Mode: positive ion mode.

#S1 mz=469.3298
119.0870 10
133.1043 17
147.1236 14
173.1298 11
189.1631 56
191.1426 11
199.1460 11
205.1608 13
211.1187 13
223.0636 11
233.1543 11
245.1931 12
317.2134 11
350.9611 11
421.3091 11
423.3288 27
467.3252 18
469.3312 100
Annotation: Fragments with one fitting formula: 147.1236 C5H15N4O+. No confident formula. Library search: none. It comes off at 6.5 min.

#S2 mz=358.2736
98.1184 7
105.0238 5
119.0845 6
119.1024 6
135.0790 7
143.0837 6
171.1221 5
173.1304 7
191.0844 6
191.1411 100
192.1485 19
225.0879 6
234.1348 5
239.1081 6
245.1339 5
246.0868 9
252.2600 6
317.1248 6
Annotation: Best ion formula, uncertain: C23H36NO2+. Much of the strong signal is not assigned to this ion. It comes off at 6.8 min.

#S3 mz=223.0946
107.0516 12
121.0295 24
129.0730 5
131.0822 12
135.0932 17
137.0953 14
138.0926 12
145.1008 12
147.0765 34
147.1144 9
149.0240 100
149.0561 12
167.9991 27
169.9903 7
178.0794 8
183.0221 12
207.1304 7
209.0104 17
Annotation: The ion is C12H15O4+. A better scan would help confirm this. Much of the strong signal is not assigned to this ion. It comes off at 6.8 min.

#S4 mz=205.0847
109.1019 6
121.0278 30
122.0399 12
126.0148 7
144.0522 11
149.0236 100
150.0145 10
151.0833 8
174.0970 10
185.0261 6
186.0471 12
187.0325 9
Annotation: Best ion formula, uncertain: C12H13O3+. It comes off at 6.5 min.
Possible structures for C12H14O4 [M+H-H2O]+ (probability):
Diethyl phthalate, CCOC(=O)c1ccccc1C(=O)OCC, p=17%
other, p=83%
Annotated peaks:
149.0236 = C8H5O3+ (loss of C4H8)
121.0278 = C7H5O2+ (loss of C5H8O)

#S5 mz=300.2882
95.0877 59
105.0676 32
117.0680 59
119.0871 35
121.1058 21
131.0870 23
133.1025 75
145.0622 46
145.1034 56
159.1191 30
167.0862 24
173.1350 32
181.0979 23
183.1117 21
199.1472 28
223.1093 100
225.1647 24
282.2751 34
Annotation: Best ion formula, uncertain: C18H38NO2+. Much of the strong signal is not assigned to this ion. It comes off at 6.9 min.

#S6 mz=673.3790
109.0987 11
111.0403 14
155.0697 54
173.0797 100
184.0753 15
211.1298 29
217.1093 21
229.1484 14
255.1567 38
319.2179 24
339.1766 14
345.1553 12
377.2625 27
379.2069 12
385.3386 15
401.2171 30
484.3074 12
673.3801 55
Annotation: Best ion formula, uncertain: C34H57O13+. This ion alone may not settle the call. It comes off at 6.6 min.
Annotated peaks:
673.3801 = precursor
401.2171 = C20H33O8+
345.1553 = C16H25O8+
339.1766 = C25H23O+
255.1567 = C14H23O4+
173.0797 = C8H13O4+
155.0697 = C8H11O3+

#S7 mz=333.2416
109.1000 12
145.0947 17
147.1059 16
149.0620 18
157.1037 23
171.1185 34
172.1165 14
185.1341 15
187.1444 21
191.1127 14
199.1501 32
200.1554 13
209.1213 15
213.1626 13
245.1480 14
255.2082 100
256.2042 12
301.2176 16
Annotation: Precursor loses CH4O to 301.2176. No confident formula. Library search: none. It comes off at 6.3 min.

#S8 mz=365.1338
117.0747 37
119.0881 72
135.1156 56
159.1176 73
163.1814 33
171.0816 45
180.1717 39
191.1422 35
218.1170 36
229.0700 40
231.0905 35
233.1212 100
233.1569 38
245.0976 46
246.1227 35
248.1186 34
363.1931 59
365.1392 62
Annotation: Best ion formula, uncertain: C20H22NaO5+. This ion alone may not settle the call. Much of the strong signal is not assigned to this ion. It comes off at 6.3 min.

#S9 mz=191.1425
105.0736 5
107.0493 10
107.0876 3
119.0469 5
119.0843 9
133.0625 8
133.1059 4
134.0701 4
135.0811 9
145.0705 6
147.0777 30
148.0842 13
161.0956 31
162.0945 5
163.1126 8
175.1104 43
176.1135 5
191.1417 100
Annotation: Ion C13H19O+, likely [M+H]+ of C13H18O; structure open. A better scan would help confirm this. It comes off at 6.8 min.
Annotated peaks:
191.1417 = precursor
175.1104 = C12H15O+ (loss of CH4)
163.1126 = C11H15O+ (loss of C2H4)
161.0956 = C11H13O+ (loss of C2H6)
135.0811 = C9H11O+ (loss of C4H8)
119.0843 = C9H11+ (loss of C4H8O)
107.0493 = C7H7O+ (loss of C6H12)

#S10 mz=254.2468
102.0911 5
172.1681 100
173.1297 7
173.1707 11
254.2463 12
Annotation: The ion is C16H32NO+. A better scan would help confirm this. It comes off at 6.5 min.
Possible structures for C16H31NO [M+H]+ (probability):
N-cyclohexyldecanamide, CCCCCCCCCC(=O)NC1CCCCC1, p=18%
other, p=82%
Annotated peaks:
254.2463 = precursor
172.1681 = C10H22NO+ (loss of C6H10)
102.0911 = C5H12NO+

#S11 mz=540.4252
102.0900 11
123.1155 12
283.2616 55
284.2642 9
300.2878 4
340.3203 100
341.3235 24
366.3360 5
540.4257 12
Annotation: Ion C31H58NO6+, likely [M+H]+ of C31H57NO6; structure open. Class: Fatty Acyls. It comes off at 6.9 min.
Possible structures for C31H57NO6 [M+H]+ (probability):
CCCCCCCCCCCCCCCC(=O)OCCN1C(C)(C)CC(OC(=O)CCC(=O)O)CC1(C)C (in silico), p=23%
other, p=77%
Annotated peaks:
540.4257 = precursor
366.3360 = C23H44NO2+
340.3203 = C21H42NO2+
300.2878 = C18H38NO2+
283.2616 = C18H35O2+
123.1155 = C9H15+
102.0900 = C5H12NO+

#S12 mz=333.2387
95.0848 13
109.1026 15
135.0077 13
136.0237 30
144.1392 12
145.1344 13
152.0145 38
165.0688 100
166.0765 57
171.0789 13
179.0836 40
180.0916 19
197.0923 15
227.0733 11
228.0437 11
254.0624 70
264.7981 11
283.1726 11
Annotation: Fragments with one fitting formula: 145.1344 C7H17N2O+, 144.1392 C8H18NO+. No confident formula. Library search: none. It comes off at 6.9 min.

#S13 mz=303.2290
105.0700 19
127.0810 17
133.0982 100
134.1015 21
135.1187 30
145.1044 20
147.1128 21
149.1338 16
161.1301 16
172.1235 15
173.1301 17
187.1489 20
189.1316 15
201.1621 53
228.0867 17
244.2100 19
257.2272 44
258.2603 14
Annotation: Best ion formula, uncertain: C20H31O2+. Much of the strong signal is not assigned to this ion. It comes off at 7.1 min.

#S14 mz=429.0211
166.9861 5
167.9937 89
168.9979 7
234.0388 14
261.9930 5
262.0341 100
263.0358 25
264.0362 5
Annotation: Formula candidates: C10H15N4O11P2+ (88% of fragment height). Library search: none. It comes off at 6.9 min.

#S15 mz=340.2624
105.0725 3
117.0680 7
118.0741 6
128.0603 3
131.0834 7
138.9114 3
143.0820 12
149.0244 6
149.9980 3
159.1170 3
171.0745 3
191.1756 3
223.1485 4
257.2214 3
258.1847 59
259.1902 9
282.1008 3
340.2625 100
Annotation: Best ion formula, uncertain: C23H34NO+. It comes off at 6.8 min.
Annotated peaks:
340.2625 = precursor
258.1847 = C17H24NO+ (loss of C6H10)
223.1485 = C17H19+
159.1170 = C12H15+

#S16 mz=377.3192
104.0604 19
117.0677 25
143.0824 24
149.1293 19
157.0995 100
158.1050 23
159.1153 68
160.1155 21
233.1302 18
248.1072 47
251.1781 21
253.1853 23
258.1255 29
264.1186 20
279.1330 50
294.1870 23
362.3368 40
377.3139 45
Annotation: Best ion formula, uncertain: C28H41+. A better scan would help confirm this. Much of the strong signal is not assigned to this ion. It comes off at 7.0 min.

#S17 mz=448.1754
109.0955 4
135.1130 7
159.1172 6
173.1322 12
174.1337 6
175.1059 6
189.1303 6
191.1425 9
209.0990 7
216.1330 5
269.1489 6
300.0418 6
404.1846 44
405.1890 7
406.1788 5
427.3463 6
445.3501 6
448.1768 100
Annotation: Precursor loses CO2 to 404.1846. Fragments with one fitting formula: 159.1172 C12H15+. No confident formula. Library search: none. It comes off at 6.7 min.

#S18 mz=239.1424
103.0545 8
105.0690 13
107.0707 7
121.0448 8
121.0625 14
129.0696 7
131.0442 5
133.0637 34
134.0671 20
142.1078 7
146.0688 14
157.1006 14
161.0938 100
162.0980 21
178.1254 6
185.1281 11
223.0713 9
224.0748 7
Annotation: Best ion formula, uncertain: C17H19O+. A better scan would help confirm this. Much of the strong signal is not assigned to this ion. It comes off at 6.8 min.

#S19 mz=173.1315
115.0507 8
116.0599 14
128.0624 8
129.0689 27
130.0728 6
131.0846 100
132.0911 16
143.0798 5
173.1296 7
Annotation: Best ion formula, uncertain: C13H17+. A better scan would help confirm this. It comes off at 6.7 min.
Annotated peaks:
131.0846 = C10H11+ (loss of C3H6)
129.0689 = C10H9+ (loss of C3H8)

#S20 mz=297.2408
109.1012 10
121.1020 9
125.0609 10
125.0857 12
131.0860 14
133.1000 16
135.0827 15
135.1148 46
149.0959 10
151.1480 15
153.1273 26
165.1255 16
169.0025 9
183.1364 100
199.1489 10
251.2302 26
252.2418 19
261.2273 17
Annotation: Best ion formula, uncertain: C18H33O3+. It comes off at 6.6 min.
Annotated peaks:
199.1489 = C15H19+ (loss of C3H14O3)
183.1364 = C11H19O2+
153.1273 = C10H17O+
151.1480 = C11H19+
149.0959 = C10H13O+
133.1000 = C10H13+
131.0860 = C10H11+
125.0609 = C7H9O2+
121.1020 = C9H13+
109.1012 = C8H13+

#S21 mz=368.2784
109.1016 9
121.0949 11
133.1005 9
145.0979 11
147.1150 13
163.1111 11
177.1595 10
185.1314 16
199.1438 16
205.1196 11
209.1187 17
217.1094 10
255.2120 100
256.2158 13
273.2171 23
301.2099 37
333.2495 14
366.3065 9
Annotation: Ion C21H38NO4+, likely [M+NH4]+ of C21H34O4; structure open. Much of the strong signal is not assigned to this ion. It comes off at 6.2 min.

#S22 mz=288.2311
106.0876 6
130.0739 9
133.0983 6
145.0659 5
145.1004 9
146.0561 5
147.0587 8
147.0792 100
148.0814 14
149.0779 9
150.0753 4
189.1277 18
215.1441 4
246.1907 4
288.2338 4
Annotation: Best ion formula, uncertain: C19H30NO+. It comes off at 6.2 min.
Annotated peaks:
288.2338 = precursor
215.1441 = C15H19O+ (loss of C4H11N)
189.1277 = C13H17O+ (loss of C6H13N)
147.0792 = C10H11O+
145.1004 = C11H13+
145.0659 = C10H9O+

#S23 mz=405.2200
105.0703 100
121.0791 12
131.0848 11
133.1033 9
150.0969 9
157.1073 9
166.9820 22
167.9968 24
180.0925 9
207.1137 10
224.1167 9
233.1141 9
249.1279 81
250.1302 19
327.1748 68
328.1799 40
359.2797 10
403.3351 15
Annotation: Precursor loses C6H6 to 327.1748. Fragments with one fitting formula: 105.0703 C8H9+. No confident formula. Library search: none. It comes off at 7.2 min.

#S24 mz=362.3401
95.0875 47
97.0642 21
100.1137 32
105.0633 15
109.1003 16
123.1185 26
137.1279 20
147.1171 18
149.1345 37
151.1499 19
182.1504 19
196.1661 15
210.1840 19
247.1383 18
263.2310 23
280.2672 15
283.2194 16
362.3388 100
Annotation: Ion C24H44NO+, likely [M+H]+ of C24H43NO; structure open. Much of the strong signal is not assigned to this ion. It comes off at 7.0 min.

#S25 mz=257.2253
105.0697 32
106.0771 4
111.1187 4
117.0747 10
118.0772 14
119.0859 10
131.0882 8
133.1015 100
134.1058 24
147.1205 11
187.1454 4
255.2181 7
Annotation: Best ion formula, uncertain: C19H29+. Possibly formed in the source. It comes off at 7.0 min.
Annotated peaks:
133.1015 = C10H13+
119.0859 = C9H11+
105.0697 = C8H9+

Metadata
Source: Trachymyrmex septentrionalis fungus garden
Instrument: maXis
Study design: Fungus garden extracts from Trachymyrmex septentrionalis ant colonies were profiled by LC-MS/MS to test an ion identity networking workflow. The design is observational across colonies, with methanol blanks and a standard mix.
Material: fungus garden
Latitude and longitude as deposited: 32.55 N, 82.12 W
Extract: dichloromethane-methanol 2:1
Method: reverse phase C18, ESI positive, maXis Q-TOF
Data set: IIN - Fungus-growing T. septentrionalis Gardens Extracts LC-MS/MS
Repository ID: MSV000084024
